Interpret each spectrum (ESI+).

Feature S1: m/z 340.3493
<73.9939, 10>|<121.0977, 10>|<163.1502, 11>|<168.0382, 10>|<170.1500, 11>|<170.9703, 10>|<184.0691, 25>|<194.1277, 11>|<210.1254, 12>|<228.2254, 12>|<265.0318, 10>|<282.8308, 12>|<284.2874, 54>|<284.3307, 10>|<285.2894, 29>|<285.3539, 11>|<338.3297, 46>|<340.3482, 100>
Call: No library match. Formula: undetermined. Neutral losses: C4H8 to 284.2874. Retention time: 11.0 min.

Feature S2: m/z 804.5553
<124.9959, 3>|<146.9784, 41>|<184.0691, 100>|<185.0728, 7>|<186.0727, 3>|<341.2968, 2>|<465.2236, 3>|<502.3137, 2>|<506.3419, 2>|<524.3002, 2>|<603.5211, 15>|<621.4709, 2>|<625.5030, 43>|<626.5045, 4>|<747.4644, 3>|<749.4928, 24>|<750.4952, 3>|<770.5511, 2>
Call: Best ion formula, uncertain: C46H79NO8P+. This scan alone may not settle the call. Retention time: 10.6 min.

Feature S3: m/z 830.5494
<102.0546, 4>|<109.1056, 3>|<124.9998, 4> C2H6O4P+|<146.9805, 10>|<184.0720, 100>|<185.0753, 11>|<341.3004, 4> C21H41O3+|<403.2065, 3>|<506.3552, 3>|<627.5350, 3>|<649.5155, 5>|<650.5157, 3>|<651.4639, 4>|<651.5254, 4>|<689.4918, 3>|<775.5225, 4>|<828.5192, 3>|<830.5505, 7> C44H81NO11P+ precursor
Call: Tentatively CCCCCCC=CCCCCCCCC(=O)OCC(COP(=O)([O-])OCC[N+](C)(C)C)OC(=O)CCCCCCC1C(=O)CC(O)C1C=CC(O)CCCCC or a related isomer (C44H80NO11P, [M+H]+). Estimated probability 0.50. Retention time: 8.9 min.

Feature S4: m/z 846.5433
<123.1165, 3>|<124.9990, 4> C2H6O4P+|<146.9806, 3>|<184.0721, 100>|<185.0754, 10>|<282.1050, 2>|<339.2906, 2>|<341.3053, 3>|<395.3115, 2>|<604.5354, 2>|<661.6110, 6> C43H81O4+|<662.6171, 5>|<667.4454, 4>|<758.4583, 11> C39H69NO11P+|<759.4647, 6>|<760.4722, 2>|<786.6013, 2>|<846.5436, 11>
Call: Best ion formula, uncertain: C44H81NO12P+. Estimated probability 0.57. Retention time: 8.9 min.

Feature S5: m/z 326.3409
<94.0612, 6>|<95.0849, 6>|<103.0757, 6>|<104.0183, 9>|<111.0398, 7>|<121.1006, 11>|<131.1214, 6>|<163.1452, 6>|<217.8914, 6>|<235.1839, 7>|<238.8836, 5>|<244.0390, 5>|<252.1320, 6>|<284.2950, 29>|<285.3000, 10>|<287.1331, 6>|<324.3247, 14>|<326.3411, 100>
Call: Best ion formula, uncertain: C21H44NO+. Retention time: 10.5 min.

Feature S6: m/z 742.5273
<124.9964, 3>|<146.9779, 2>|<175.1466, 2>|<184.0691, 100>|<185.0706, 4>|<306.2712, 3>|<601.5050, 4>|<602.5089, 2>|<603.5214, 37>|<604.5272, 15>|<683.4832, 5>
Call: Ion formula C41H77NO8P+; adduct and structure open. Retention time: 10.9 min.

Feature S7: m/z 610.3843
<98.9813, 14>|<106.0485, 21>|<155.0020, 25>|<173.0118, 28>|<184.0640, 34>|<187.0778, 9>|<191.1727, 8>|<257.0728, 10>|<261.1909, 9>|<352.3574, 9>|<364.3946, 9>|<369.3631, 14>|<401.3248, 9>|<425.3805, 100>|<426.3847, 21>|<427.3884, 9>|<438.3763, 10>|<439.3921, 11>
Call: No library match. Formula: undetermined. Low-mass fragments fit 106.0485 C3H8NO3+. Retention time: 9.5 min.

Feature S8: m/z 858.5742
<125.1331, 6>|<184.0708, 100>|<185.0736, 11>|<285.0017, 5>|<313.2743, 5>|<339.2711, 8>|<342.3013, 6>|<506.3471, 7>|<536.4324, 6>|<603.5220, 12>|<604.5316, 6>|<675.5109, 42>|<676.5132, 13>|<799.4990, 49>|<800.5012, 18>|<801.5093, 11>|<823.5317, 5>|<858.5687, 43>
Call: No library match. Formula: undetermined. Neutral losses: C3H9N to 799.4990. Low-mass fragments fit 125.1331 C9H17+. Retention time: 8.4 min.

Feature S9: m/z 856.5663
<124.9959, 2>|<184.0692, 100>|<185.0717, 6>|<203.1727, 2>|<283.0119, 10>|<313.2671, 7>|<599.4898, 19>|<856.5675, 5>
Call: Best ion formula, uncertain: C46H83NO11P+. Retention time: 11.6 min.

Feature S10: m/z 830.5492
<125.0005, 7>|<146.9817, 6> C2H5NaO4P+|<184.0716, 100>|<185.0765, 13>|<211.1333, 6> C12H19O3+|<262.2065, 6>|<442.6501, 6>|<627.5477, 6>|<647.4793, 58>|<648.4802, 25>|<649.5064, 10>|<650.4937, 8>|<769.4877, 6> C40H75NaO10P+|<771.4724, 44> C39H73NaO11P+|<772.4830, 22>|<772.5557, 6>|<773.4833, 10>|<830.5475, 28> C42H82NNaO11P+ precursor
Call: Best ion formula, uncertain: C42H82NNaO11P+. Estimated probability 0.81. Retention time: 7.5 min.

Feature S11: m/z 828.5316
<119.0829, 4>|<146.9790, 6>|<161.0953, 7> C11H13O+|<162.0973, 4>|<184.0718, 100>|<185.0766, 5>|<217.1549, 5>|<304.0327, 4>|<305.2112, 8> C19H29O3+|<341.3010, 5> C21H41O3+|<441.2307, 4>|<557.3854, 4>|<576.2329, 5>|<769.4512, 5>|<812.3994, 5>|<825.5522, 4>|<825.6057, 6>|<828.5391, 11> C44H79NO11P+ precursor
Call: C44H79NO11P+; most likely C44H78NO11P as [M+H]+. No structure assigned. This scan alone may not settle the call. Estimated probability 0.70. Retention time: 9.3 min.
Structure candidates for C44H78NO11P [M+H]+, most likely first: CCCCCC=CCC1C(=CC2OC2CCCC(=O)OC(COC(=O)CCCCCCCCCCCCCCC)COP(=O)([O-])OCC[N+](C)(C)C)C(=O)CC1O: 25% | none of these: 75%

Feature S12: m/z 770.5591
<109.0997, 12> C8H13+|<120.9643, 9>|<133.1024, 7>|<137.1272, 7>|<164.0058, 11>|<184.0703, 100>|<185.0734, 10>|<194.9983, 10>|<203.1748, 9>|<341.2991, 26>|<342.3002, 16> C20H40NO3+|<588.4224, 8>|<589.3880, 7> C31H58O8P+|<627.5251, 42>|<628.5348, 11> C37H75NO4P+|<629.5383, 30>|<630.5402, 26> C40H72NO4+|<712.4052, 12>
Call: Best ion formula, uncertain: C43H81NO8P+. This scan alone may not settle the call. Estimated probability 0.69. Retention time: 7.8 min.

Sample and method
Source: Homo sapiens
Instrument: maXis
Material: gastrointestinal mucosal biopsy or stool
Method: organic extract, maXis
Title: Human dataset
Repository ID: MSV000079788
